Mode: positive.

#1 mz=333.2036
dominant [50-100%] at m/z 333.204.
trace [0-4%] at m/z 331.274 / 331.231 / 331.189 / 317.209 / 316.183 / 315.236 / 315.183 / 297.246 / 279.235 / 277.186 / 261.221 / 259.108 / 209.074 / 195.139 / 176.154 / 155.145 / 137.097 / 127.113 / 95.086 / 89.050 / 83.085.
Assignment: Best ion formula, uncertain: C18H30NaO4+. It comes off at 5.4 min.

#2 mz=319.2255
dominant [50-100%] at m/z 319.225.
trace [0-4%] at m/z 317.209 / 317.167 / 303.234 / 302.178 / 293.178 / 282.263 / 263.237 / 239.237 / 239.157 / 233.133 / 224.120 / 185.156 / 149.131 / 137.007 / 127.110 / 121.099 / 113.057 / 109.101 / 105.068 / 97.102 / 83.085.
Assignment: The ion is C18H32NaO3+. Another ion of the same compound would help confirm this. It comes off at 5.4 min.

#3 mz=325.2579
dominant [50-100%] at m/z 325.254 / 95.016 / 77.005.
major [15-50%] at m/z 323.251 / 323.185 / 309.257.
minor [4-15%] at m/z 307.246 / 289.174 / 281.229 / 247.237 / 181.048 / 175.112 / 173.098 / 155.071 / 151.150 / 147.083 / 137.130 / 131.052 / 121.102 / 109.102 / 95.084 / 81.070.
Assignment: Mass differences fit H2O to 307.246. Fragments with one fitting formula: 109.102 C8H13+, 81.070 C6H9+. No confident formula. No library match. It comes off at 5.4 min.

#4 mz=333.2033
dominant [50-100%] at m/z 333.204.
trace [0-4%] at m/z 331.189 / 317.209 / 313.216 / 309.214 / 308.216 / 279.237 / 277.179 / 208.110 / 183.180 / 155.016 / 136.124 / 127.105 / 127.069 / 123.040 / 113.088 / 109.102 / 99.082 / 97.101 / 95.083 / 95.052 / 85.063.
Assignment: Best ion formula, uncertain: C18H30NaO4+. It comes off at 5.4 min.

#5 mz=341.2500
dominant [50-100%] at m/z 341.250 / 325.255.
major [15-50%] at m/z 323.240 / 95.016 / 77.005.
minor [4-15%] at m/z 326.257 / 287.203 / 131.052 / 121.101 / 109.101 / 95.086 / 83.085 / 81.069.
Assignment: Likely formula C20H36O2S ([M+H]+, ion C20H37O2S+). It comes off at 5.4 min.

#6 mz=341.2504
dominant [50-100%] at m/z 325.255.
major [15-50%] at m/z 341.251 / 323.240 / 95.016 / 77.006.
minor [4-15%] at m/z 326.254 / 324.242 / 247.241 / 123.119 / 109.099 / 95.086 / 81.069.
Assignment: Likely formula C20H36O2S ([M+H]+, ion C20H37O2S+). It comes off at 5.4 min.

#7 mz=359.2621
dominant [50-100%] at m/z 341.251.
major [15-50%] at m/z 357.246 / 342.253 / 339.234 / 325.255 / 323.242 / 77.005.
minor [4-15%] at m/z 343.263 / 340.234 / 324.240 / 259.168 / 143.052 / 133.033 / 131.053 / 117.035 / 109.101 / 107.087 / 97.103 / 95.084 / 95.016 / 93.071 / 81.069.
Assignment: Best ion formula, uncertain: C20H39O3S+. Another ion of the same compound would help confirm this. It comes off at 5.4 min.
Peak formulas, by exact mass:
- 77.005: C2H5OS+
- 81.069: C6H9+
- 93.071: C7H9+
- 95.016: C2H7O2S+
- 109.101: C8H13+
- 131.053: C6H11OS+
- 143.052: C7H11OS+
- 323.242: C20H35OS+ (2 H2O lost)
- 341.251: C20H37O2S+ (H2O lost)

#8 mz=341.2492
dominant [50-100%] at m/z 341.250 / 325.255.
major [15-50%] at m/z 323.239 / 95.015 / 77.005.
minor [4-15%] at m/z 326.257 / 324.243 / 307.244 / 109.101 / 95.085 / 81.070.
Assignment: Likely formula C20H36O2S ([M+H]+, ion C20H37O2S+). It comes off at 5.4 min.

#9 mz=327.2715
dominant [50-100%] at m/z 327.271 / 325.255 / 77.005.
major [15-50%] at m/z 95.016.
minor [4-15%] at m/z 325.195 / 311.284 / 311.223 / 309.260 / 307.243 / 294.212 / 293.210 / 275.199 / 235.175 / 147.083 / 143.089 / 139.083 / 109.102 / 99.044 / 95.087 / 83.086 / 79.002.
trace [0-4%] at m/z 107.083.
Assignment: Mass differences fit H2O to 309.260. Fragments with one fitting formula: 109.102 C8H13+. No confident formula. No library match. It comes off at 5.4 min.

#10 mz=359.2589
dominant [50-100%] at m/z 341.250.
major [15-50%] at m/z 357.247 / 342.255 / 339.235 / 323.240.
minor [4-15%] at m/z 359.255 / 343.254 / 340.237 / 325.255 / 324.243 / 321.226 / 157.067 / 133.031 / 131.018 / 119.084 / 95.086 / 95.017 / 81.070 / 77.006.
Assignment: Fragments with one fitting formula: 95.086 C7H11+, 81.070 C6H9+. Candidate ion formulas, none certain: C20H39O3S+ (score 0.19, explains 72%). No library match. It comes off at 5.4 min.

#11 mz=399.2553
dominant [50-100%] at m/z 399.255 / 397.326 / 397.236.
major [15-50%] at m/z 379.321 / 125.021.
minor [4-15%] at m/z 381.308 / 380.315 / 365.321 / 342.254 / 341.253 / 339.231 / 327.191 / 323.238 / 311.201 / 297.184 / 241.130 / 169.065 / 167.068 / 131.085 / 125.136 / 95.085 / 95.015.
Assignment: Fragments with one fitting formula: 131.085 C10H11+, 95.085 C7H11+. No confident formula. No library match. It comes off at 5.4 min.

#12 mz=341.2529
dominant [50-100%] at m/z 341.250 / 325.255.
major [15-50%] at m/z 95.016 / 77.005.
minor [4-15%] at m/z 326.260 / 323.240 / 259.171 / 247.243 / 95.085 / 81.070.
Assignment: Best ion formula, uncertain: C20H37O2S+. It comes off at 5.4 min.

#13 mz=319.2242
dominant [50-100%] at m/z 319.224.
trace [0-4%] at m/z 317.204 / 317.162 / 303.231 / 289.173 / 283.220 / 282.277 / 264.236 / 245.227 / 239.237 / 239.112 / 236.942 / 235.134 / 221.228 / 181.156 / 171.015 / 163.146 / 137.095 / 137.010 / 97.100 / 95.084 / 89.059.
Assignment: The ion is C18H32NaO3+. Another ion of the same compound would help confirm this. It comes off at 5.4 min.

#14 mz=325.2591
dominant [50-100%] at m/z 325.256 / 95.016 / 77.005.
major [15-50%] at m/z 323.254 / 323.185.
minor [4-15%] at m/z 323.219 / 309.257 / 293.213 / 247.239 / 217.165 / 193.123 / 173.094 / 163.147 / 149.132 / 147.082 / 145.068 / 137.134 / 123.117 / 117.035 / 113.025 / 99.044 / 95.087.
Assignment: Fragments with one fitting formula: 163.147 C12H19+, 149.132 C11H17+, 123.117 C9H15+, 99.044 C5H7O2+. No confident formula. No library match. It comes off at 5.4 min.

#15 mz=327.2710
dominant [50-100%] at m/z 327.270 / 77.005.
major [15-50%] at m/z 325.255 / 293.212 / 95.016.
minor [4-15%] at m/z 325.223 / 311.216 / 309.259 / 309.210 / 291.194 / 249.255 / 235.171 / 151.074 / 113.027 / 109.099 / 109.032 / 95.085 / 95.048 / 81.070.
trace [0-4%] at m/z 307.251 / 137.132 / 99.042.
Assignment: Mass differences fit H2O to 309.259. Fragments with one fitting formula: 137.132 C10H17+, 95.085 C7H11+, 81.070 C6H9+. No confident formula. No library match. It comes off at 5.4 min.

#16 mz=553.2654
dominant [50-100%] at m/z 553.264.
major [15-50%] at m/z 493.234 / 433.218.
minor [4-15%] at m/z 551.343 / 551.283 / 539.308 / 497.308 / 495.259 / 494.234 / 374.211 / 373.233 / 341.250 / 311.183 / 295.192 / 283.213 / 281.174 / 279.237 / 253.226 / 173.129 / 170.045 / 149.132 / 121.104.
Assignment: Best ion formula, uncertain: C26H42NaO11+. This scan alone may not settle the call. It comes off at 5.4 min.

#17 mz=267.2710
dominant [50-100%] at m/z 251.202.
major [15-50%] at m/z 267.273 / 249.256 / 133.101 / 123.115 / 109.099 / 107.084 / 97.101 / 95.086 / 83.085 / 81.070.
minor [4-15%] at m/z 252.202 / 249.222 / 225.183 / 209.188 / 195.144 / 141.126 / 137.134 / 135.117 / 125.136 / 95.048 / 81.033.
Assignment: No confident formula. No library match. It comes off at 5.4 min.

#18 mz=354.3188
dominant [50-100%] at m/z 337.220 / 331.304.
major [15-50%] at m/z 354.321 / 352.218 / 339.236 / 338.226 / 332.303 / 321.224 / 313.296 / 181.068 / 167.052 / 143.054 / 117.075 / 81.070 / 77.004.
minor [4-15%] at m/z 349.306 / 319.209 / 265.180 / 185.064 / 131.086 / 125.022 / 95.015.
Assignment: Fragments with one fitting formula: 131.086 C10H11+, 81.070 C6H9+. No confident formula. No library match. It comes off at 5.5 min.

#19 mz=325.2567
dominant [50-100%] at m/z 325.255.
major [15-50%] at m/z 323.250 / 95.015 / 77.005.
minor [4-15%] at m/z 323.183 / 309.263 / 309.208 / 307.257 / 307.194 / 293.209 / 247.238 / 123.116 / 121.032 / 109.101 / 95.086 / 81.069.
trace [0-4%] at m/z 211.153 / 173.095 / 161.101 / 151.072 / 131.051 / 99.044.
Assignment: Fragments with one fitting formula: 123.116 C9H15+, 109.101 C8H13+, 99.044 C5H7O2+. No confident formula. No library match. It comes off at 5.5 min.

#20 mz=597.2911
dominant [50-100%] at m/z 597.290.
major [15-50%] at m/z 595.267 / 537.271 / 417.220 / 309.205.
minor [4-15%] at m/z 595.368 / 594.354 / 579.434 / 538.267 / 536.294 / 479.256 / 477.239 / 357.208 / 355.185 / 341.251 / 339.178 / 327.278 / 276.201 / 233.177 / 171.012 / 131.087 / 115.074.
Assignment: Mass differences fit C2H4O2 to 537.271. No confident formula. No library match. It comes off at 5.5 min.

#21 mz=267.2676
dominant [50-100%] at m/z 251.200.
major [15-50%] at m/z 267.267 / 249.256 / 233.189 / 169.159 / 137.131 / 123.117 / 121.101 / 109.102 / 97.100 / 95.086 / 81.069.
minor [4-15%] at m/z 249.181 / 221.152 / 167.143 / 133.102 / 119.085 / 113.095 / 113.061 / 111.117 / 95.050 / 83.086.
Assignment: The ion is C18H35O+. It comes off at 5.5 min.
Candidates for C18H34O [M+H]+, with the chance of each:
- octadecenal, CCCCCCCCC=CCCCCCCCC=O (0.12)
- octadec-17-en-7-one, C=CCCCCCCCCCC(=O)CCCCCC (0.04)
- other (0.84)
Peak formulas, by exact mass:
- 81.069: C6H9+
- 83.086: C6H11+
- 95.086: C7H11+
- 97.100: C7H13+
- 109.102: C8H13+
- 111.117: C8H15+
- 113.095: C7H13O+
- 121.101: C9H13+
- 123.117: C9H15+
- 167.143: C11H19O+
- 169.159: C11H21O+ (C7H14 lost)
- 249.256: C18H33+ (H2O lost)
- 267.267: C18H35O+ (precursor)

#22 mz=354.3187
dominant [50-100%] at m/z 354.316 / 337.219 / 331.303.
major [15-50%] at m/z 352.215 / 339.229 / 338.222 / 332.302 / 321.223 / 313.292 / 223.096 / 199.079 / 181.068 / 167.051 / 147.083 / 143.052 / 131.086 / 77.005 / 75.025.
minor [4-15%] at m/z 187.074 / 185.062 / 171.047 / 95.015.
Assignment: Fragments with one fitting formula: 131.086 C10H11+. No confident formula. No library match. It comes off at 5.5 min.

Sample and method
Instrument: maXis
Study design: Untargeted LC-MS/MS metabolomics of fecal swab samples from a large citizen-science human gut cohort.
Run type: blank
Data set: AmericanGut3K dataset
Repository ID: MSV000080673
